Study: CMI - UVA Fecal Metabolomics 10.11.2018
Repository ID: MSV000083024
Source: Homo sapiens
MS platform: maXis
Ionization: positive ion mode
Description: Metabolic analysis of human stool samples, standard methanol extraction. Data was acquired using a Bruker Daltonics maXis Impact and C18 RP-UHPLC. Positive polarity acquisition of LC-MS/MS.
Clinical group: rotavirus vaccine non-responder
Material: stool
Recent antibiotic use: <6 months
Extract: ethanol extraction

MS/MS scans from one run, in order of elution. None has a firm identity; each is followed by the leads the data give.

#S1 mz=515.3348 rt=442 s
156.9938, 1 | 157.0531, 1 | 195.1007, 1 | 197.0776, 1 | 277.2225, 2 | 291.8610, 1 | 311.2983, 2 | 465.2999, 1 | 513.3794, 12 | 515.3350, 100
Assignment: The ion is C29H48NaO6+. Another ion of the same compound would help confirm this.

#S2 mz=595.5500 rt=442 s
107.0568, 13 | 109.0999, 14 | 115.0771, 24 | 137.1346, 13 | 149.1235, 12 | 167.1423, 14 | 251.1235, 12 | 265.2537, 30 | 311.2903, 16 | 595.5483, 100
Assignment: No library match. No formula scored well.

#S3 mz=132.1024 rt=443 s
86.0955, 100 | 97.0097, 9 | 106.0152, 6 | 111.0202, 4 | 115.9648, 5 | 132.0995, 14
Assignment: The ion is C6H14NO2+. This scan alone may not settle the call.

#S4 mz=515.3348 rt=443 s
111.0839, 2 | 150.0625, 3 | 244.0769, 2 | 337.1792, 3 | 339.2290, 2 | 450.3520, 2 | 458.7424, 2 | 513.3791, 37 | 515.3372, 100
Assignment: The ion is C29H48NaO6+. Another ion of the same compound would help confirm this.

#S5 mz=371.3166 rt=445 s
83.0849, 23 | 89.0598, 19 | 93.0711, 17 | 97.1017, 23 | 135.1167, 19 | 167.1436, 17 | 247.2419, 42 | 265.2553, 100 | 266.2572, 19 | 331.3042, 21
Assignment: Ion formula probably C22H43O4+.

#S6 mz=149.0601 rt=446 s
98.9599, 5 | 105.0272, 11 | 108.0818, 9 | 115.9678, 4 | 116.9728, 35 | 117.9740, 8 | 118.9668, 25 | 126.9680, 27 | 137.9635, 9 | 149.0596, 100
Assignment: Ion C9H9O2+, likely [M+H]+ of C9H8O2; structure open.

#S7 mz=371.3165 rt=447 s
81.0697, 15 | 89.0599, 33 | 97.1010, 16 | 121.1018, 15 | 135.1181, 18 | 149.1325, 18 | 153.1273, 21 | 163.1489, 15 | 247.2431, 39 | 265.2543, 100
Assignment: Ion C22H43O4+, likely [M+H]+ of C22H42O4; structure open.

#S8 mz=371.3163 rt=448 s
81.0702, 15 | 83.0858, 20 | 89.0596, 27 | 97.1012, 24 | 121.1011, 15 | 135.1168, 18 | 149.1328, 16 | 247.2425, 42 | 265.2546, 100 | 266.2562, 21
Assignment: Ion C22H43O4+, likely [M+H]+ of C22H42O4; structure open.

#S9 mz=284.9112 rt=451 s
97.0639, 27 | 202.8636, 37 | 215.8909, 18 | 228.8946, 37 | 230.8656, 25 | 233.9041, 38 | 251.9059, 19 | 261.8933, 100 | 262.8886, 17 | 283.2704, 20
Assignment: Reads as inorganic or metal-containing ion.

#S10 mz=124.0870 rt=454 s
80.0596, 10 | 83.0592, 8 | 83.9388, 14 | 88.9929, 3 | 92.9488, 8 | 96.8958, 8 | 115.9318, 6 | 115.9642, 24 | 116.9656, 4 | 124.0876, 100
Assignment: Ion formula probably C6H10N3+. This scan alone may not settle the call.

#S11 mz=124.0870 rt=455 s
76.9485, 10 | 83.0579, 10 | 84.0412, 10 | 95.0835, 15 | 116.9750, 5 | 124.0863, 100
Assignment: Ion formula probably C6H10N3+.

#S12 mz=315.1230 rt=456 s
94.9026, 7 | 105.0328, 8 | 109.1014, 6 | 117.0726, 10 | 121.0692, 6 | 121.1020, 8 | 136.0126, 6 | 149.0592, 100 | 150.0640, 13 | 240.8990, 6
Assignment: Ion C18H19O5+, likely [M+H]+ of C18H18O5; structure open.
Ranked candidates for C18H18O5 [M+H]+: Diethylene glycol dibenzoate, O=C(OCCOCCOC(=O)c1ccccc1)c1ccccc1: 15%; not listed: 85%
Peak assignments: 105.0328 C7H5O+; 109.1014 C8H13+; 121.1020 C9H13+; 149.0592 C9H9O2+

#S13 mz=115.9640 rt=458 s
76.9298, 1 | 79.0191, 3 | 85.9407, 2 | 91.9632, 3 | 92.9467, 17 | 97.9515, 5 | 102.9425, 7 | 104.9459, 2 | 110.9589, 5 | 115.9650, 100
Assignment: Reads as inorganic or metal-containing ion.

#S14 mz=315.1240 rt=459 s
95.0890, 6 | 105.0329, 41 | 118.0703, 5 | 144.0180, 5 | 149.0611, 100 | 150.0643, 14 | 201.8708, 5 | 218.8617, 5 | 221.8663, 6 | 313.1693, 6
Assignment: The ion is C18H19O5+. This scan alone may not settle the call.

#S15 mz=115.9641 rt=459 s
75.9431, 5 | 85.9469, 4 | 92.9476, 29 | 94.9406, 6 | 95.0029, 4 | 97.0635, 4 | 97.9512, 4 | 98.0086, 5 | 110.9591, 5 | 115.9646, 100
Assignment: Reads as inorganic or metal-containing ion.

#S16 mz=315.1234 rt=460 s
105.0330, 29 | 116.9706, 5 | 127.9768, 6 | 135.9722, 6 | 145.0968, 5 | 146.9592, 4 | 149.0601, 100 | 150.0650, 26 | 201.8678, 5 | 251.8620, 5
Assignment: [M+H]+ of C18H18O5; a weak lead is Diethylene glycol dibenzoate, O=C(OCCOCCOC(=O)c1ccccc1)c1ccccc1 or something close to it. This scan alone may not settle the call.
Ranked candidates for C18H18O5 [M+H]+: Diethylene glycol dibenzoate, O=C(OCCOCCOC(=O)c1ccccc1)c1ccccc1: 46%; not listed: 54%
Peak assignments: 105.0330 C7H5O+; 149.0601 C9H9O2+

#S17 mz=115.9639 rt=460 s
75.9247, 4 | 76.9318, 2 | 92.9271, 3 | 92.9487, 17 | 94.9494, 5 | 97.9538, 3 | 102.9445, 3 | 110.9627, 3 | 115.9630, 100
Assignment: Reads as inorganic or metal-containing ion.

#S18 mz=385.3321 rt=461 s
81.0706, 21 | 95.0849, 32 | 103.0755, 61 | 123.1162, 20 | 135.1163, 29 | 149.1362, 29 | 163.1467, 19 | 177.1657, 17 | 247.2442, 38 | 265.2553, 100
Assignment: Ion formula probably C23H45O4+. This scan alone may not settle the call.

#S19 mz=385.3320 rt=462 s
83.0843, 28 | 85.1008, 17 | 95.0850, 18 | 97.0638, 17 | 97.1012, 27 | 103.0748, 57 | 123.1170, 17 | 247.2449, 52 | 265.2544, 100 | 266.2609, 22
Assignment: Ion C23H45O4+, likely [M+H]+ of C23H44O4; structure open.

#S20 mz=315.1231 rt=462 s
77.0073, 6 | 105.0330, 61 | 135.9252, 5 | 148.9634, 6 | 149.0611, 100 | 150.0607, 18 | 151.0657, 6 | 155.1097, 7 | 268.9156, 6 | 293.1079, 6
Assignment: The ion is C18H19O5+. This scan alone may not settle the call.

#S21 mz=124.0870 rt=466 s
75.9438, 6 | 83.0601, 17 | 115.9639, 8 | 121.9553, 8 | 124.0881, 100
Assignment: Ion formula probably C6H10N3+.

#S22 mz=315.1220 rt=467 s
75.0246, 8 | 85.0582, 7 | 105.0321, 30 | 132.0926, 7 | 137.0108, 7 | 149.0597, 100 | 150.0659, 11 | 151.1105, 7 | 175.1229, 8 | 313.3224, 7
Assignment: [M+H]+ of C18H18O5; a weak lead is Diethylene glycol dibenzoate, O=C(OCCOCCOC(=O)c1ccccc1)c1ccccc1 or something close to it. This scan alone may not settle the call.
Ranked candidates for C18H18O5 [M+H]+: Diethylene glycol dibenzoate, O=C(OCCOCCOC(=O)c1ccccc1)c1ccccc1: 35%; not listed: 65%
Peak assignments: 149.0597 C9H9O2+

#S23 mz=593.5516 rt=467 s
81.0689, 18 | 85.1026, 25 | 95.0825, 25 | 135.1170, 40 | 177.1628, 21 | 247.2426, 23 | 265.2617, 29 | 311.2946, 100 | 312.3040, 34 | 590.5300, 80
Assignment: Ion formula probably C38H73O4+.

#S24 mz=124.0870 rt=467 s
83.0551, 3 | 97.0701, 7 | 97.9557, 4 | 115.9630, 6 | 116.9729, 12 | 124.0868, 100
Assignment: Ion formula probably C6H10N3+.

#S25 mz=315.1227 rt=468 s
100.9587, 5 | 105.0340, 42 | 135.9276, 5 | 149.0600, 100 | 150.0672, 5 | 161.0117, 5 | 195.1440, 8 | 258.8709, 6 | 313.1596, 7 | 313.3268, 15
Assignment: Tentatively Diethylene glycol dibenzoate, O=C(OCCOCCOC(=O)c1ccccc1)c1ccccc1 (C18H18O5, [M+H]+).
Ranked candidates for C18H18O5 [M+H]+: Diethylene glycol dibenzoate, O=C(OCCOCCOC(=O)c1ccccc1)c1ccccc1: 52%; not listed: 48%
Peak assignments: 105.0340 C7H5O+; 149.0600 C9H9O2+

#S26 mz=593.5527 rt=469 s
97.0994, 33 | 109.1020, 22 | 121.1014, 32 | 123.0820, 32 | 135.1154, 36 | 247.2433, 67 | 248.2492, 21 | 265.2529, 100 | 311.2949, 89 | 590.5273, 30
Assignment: Ion formula probably C38H73O4+.

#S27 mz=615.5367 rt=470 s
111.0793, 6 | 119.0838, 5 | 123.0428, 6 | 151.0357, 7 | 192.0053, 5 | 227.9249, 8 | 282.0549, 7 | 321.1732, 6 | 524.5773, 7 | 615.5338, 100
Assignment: Ion formula probably C38H72NaO4+. Another ion of the same compound would help confirm this.

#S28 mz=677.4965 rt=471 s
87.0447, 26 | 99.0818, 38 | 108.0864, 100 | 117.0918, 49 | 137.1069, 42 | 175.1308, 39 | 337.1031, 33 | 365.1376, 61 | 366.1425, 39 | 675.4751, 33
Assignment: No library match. No formula scored well. By mass alone: 137.1069 C8H13N2+, 117.0918 C6H13O2+, 87.0447 C4H7O2+.

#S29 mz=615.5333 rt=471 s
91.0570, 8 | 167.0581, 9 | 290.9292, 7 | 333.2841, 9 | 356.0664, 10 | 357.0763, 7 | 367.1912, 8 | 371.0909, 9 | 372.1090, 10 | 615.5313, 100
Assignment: Ion formula probably C38H72NaO4+. Another ion of the same compound would help confirm this.

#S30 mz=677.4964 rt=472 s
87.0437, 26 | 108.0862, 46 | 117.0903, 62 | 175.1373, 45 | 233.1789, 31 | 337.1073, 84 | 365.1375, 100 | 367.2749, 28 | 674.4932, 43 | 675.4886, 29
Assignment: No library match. No formula scored well. By mass alone: 87.0437 C4H7O2+.

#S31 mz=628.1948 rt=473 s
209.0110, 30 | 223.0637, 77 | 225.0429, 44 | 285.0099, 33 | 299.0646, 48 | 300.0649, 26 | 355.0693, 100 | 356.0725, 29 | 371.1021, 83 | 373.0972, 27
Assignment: Reads as siloxane background ion. This scan alone may not settle the call.

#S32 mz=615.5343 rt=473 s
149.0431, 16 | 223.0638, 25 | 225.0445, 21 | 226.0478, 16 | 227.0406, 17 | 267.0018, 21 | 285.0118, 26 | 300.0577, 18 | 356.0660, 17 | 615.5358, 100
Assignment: Ion formula probably C38H72NaO4+. Another ion of the same compound would help confirm this. Much of the strong signal is not assigned to this ion.

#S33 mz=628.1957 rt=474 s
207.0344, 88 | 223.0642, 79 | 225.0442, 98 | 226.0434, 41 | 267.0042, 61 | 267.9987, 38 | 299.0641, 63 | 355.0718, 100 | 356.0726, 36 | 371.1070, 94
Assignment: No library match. No formula scored well.

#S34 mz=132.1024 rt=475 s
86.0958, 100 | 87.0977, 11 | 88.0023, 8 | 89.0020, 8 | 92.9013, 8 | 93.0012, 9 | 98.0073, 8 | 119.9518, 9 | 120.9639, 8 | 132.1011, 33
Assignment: Ion C6H14NO2+, likely [M+H]+ of C6H13NO2; structure open. Likely class: Carboxylic acids and derivatives.
Ranked candidates for C6H13NO2 [M+H]+: Leucine, CC(C)CC(N)C(=O)O: 13%; Isoleucine, CCC(C)C(N)C(=O)O: 6%; not listed: 81%
Peak assignments: 86.0958 C5H12N+ (loss of CH2O2); 132.1011 precursor
